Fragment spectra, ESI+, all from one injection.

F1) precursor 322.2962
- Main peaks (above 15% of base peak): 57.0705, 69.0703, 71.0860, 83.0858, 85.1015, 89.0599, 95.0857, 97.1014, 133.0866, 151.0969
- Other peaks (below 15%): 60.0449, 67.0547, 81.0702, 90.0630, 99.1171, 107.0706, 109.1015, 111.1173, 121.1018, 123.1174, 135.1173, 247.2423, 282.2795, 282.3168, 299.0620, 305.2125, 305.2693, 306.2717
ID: Tentatively 2-[2-(2-undecoxyethoxy)ethoxy]ethanol, CCCCCCCCCCCOCCOCCOCCO or a related isomer (C17H36O4, [M+NH4]+). Likely class: Organooxygen compounds. It comes off at 319 s.
Peak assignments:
305.2693 C17H37O4+
151.0969 C6H15O4+
123.1174 C9H15+
121.1018 C9H13+
111.1173 C8H15+
109.1015 C8H13+
107.0706 C4H11O3+
99.1171 C7H15+
97.1014 C7H13+
95.0857 C7H11+
85.1015 C6H13+
83.0858 C6H11+
81.0702 C6H9+
71.0860 C5H11+
69.0703 C5H9+
57.0705 C4H9+
Candidates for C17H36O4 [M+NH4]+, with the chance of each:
2-[2-(2-undecoxyethoxy)ethoxy]ethanol, CCCCCCCCCCCOCCOCCOCCO (0.70)
other (0.30)

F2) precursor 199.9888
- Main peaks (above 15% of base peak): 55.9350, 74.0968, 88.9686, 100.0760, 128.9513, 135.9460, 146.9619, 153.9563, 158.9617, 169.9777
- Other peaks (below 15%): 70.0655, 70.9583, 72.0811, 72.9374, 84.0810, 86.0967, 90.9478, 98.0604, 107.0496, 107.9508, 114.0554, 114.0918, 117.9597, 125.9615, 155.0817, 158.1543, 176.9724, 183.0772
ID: Likely inorganic or metal-containing ion. It comes off at 311 s.

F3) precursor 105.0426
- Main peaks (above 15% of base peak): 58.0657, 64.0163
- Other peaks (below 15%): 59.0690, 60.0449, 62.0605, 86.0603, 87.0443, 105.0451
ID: Composition C4H6N2Na+; not identified further. This ion alone may not settle the call. Some main peaks are unassigned, so the spectrum may be mixed. It comes off at 306 s.

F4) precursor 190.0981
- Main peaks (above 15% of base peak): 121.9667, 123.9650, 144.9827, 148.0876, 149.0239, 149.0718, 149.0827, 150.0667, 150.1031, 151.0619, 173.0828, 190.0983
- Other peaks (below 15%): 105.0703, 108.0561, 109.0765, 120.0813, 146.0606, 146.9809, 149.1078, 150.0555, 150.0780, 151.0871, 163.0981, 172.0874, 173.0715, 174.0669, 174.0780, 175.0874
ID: Best ion formula, uncertain: C10H12N3O+. This ion alone may not settle the call. It comes off at 324 s.

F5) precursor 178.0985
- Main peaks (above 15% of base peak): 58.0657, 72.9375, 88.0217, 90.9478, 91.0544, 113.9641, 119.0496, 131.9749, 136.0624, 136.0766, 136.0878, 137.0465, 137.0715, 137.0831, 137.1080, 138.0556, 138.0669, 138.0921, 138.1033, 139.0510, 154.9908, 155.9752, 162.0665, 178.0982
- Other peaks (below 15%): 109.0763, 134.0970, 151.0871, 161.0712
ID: Best ion formula, uncertain: C9H12N3O+. This spectrum alone may not be enough to confirm it. It comes off at 321 s.

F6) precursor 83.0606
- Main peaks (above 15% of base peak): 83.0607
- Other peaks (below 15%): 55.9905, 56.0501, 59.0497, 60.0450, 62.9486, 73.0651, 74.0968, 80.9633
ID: Composition C4H7N2+; not identified further. Possibly formed in the source. It comes off at 325 s.

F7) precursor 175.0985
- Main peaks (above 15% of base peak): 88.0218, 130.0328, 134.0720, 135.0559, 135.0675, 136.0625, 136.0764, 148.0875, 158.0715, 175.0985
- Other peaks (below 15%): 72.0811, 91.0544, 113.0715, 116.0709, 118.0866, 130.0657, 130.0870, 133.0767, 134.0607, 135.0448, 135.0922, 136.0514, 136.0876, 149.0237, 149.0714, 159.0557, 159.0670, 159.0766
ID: Best ion formula, uncertain: C9H11N4+. This spectrum alone may not be enough to confirm it. It comes off at 322 s.

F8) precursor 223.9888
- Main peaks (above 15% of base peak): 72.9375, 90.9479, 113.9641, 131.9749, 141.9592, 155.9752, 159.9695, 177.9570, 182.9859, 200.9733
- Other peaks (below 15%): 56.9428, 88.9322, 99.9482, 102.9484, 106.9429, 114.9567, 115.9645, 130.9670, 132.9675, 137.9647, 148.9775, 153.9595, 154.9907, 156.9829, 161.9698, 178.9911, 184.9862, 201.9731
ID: Likely inorganic or metal-containing ion. It comes off at 325 s.

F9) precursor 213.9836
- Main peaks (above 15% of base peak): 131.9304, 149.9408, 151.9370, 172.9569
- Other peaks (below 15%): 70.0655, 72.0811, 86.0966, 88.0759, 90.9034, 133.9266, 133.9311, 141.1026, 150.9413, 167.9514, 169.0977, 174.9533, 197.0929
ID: Likely inorganic or metal-containing ion. It comes off at 316 s.

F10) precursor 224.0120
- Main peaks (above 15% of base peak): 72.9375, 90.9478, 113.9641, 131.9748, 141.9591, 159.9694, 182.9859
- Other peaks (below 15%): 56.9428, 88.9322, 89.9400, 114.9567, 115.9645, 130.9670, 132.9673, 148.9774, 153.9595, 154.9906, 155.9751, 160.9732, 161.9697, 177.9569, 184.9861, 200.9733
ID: Likely inorganic or metal-containing ion. It comes off at 311 s.

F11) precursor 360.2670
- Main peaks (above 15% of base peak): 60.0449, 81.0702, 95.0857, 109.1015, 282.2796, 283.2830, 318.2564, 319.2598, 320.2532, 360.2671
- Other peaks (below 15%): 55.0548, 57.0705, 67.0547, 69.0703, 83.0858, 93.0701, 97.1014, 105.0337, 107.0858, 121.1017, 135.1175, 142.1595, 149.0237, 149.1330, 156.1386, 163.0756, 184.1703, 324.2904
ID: Precursor loses HCl to 324.2904, C2H2O to 318.2564. By mass alone: 142.1595 C9H20N+, 135.1175 C10H15+, 121.1017 C9H13+, 109.1015 C8H13+, 107.0858 C8H11+, 97.1014 C7H13+, 95.0857 C7H11+, 93.0701 C7H9+, 83.0858 C6H11+, 81.0702 C6H9+, 69.0703 C5H9+, 67.0547 C5H7+, 60.0449 C2H6NO+, 57.0705 C4H9+, 55.0548 C4H7+. It comes off at 327 s.

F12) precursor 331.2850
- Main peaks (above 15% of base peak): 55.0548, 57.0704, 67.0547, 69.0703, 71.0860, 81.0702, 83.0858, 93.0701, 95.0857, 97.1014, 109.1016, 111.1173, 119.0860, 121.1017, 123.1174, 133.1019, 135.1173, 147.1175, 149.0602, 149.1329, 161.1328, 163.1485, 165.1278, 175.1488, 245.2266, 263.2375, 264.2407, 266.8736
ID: Tentatively methyl 10,18-dihydroxyoctadecanoate, COC(=O)CCCCCCCCC(O)CCCCCCCCO or a related isomer (C19H38O4, [M+H]+). Likely class: Fatty Acyls. It comes off at 307 s.
Peak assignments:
263.2375 C18H31O+
245.2266 C18H29+
175.1488 C13H19+
165.1278 C11H17O+
163.1485 C12H19+
161.1328 C12H17+
149.1329 C11H17+
147.1175 C11H15+
135.1173 C10H15+
133.1019 C10H13+
123.1174 C9H15+
121.1017 C9H13+
119.0860 C9H11+
111.1173 C8H15+
109.1016 C8H13+
97.1014 C7H13+
95.0857 C7H11+
93.0701 C7H9+
83.0858 C6H11+
81.0702 C6H9+
71.0860 C5H11+
69.0703 C5H9+
67.0547 C5H7+
57.0704 C4H9+
55.0548 C4H7+
Candidates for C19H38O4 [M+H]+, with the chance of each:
methyl 9,18-dihydroxyoctadecanoate, COC(=O)CCCCCCCC(O)CCCCCCCCCO (0.18)
methyl 10,18-dihydroxyoctadecanoate, COC(=O)CCCCCCCCC(O)CCCCCCCCO (0.16)
methyl 9,10-dihydroxyoctadecanoate, CCCCCCCCC(O)C(O)CCCCCCCC(=O)OC (0.04)
other (0.62)

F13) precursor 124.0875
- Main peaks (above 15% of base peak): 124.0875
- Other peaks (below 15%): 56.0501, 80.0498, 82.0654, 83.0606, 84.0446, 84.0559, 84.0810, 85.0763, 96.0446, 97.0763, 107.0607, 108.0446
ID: Composition C6H10N3+; not identified further. Likely class: Diazines. It comes off at 325 s.
Peak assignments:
124.0875 precursor
107.0607 C6H7N2+
97.0763 C5H9N2+
85.0763 C4H9N2+
84.0810 C5H10N+
84.0559 C3H6N3+
83.0606 C4H7N2+
82.0654 C5H8N+
80.0498 C5H6N+
56.0501 C3H6N+

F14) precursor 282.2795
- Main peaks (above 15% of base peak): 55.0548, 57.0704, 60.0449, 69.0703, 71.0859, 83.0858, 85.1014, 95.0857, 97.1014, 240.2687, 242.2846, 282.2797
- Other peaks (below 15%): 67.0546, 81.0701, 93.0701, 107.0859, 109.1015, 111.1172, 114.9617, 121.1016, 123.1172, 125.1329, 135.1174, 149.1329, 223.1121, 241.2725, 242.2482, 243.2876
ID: Best ion formula, uncertain: C18H36NO+. It comes off at 320 s.
Peak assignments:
282.2797 precursor
242.2482 C15H32NO+
240.2687 C16H34N+
149.1329 C11H17+
135.1174 C10H15+
125.1329 C9H17+
123.1172 C9H15+
121.1016 C9H13+
111.1172 C8H15+
109.1015 C8H13+
97.1014 C7H13+
95.0857 C7H11+
93.0701 C7H9+
85.1014 C6H13+
83.0858 C6H11+
81.0701 C6H9+
71.0859 C5H11+
69.0703 C5H9+
67.0546 C5H7+
60.0449 C2H6NO+
57.0704 C4H9+
55.0548 C4H7+
Candidates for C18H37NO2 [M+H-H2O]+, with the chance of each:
N-[(2S,3R)-3-hydroxyhexadecan-2-yl]acetamide, CCCCCCCCCCCCCC(O)C(C)NC(C)=O (0.15)
N-(16-hydroxyhexadecyl)acetamide, CC(=O)NCCCCCCCCCCCCCCCCO (0.05)
N-(1-hydroxyhexadecan-2-yl)acetamide, CCCCCCCCCCCCCCC(CO)NC(C)=O (0.03)
other (0.77)

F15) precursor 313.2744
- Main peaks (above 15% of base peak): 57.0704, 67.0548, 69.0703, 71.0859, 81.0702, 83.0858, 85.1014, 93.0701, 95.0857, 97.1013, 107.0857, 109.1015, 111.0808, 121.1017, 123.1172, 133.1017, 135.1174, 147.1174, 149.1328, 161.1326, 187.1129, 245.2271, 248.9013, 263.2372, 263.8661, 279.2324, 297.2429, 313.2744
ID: By mass alone: 123.1172 C9H15+, 111.0808 C7H11O+, 109.1015 C8H13+, 107.0857 C8H11+, 97.1013 C7H13+, 95.0857 C7H11+, 93.0701 C7H9+, 85.1014 C6H13+, 83.0858 C6H11+, 81.0702 C6H9+, 71.0859 C5H11+, 69.0703 C5H9+, 67.0548 C5H7+, 57.0704 C4H9+. It comes off at 310 s.

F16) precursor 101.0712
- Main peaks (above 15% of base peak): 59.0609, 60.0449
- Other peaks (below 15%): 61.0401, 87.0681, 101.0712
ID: Best ion formula, uncertain: C4H9N2O+. It comes off at 318 s.
Peak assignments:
101.0712 precursor
60.0449 C2H6NO+
59.0609 C2H7N2+

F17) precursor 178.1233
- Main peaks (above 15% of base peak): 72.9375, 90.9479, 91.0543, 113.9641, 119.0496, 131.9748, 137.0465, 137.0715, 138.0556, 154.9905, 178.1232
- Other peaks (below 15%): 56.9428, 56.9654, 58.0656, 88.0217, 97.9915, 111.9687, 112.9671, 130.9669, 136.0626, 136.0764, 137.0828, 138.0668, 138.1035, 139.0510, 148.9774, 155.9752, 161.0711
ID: Best ion formula, uncertain: C11H16NO+. This spectrum alone may not be enough to confirm it. Some main peaks are unassigned, so the spectrum may be mixed. It comes off at 309 s.

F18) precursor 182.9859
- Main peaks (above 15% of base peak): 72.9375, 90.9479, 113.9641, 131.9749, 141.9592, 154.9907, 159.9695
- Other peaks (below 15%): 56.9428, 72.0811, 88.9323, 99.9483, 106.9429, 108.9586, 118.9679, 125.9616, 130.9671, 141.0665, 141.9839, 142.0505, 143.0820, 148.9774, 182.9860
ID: Likely inorganic or metal-containing ion. It comes off at 315 s.

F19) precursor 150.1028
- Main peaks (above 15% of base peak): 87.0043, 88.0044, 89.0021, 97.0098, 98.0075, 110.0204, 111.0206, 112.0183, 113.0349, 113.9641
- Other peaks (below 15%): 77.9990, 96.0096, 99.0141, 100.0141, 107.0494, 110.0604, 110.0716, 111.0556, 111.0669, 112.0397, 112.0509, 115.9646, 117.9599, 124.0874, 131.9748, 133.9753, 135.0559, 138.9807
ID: Best ion formula, uncertain: C8H12N3+. This spectrum alone may not be enough to confirm it. Some main peaks are unassigned, so the spectrum may be mixed. It comes off at 317 s.

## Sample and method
Instrument: Q Exactive
Method: blank injection
Run type: blank
Project: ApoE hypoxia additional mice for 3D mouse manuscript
